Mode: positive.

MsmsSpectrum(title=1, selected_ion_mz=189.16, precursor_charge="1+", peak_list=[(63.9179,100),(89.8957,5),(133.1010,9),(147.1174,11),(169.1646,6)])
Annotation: Formula: undetermined. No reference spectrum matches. tR 0.4 min.

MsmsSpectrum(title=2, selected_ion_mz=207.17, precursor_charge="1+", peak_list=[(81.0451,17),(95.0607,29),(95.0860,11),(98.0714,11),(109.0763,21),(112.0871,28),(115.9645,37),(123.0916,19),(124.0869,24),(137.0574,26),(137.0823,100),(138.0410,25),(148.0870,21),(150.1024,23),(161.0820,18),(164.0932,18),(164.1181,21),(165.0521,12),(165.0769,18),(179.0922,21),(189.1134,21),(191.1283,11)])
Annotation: Formula: undetermined. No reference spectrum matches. tR 0.8 min.

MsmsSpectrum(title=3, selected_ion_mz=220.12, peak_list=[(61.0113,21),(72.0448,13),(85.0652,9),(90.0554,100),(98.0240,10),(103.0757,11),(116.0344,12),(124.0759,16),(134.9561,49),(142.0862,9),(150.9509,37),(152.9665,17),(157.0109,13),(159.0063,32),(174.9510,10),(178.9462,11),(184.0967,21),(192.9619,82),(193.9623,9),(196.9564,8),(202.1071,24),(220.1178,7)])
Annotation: By mass alone: 142.0862 C7H12NO2+, 116.0344 C4H6NO3+, 103.0757 C5H11O2+, 90.0554 C3H8NO2+, 85.0652 C5H9O+, 72.0448 C3H6NO+. Formula: undetermined. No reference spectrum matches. tR 0.9 min.

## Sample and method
Organism: Euphorbiaceae
Mass spectrometer: Q-Exactive Plus
Preparation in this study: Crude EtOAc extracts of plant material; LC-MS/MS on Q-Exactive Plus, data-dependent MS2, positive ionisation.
Method: Q-Exactive Plus, ddMS2, positive mode
Material: plant crude extract
Setting: New Caledonia
Extract: ethyl acetate
Study: New Caledonian Euphorbiaceae part2
Accession: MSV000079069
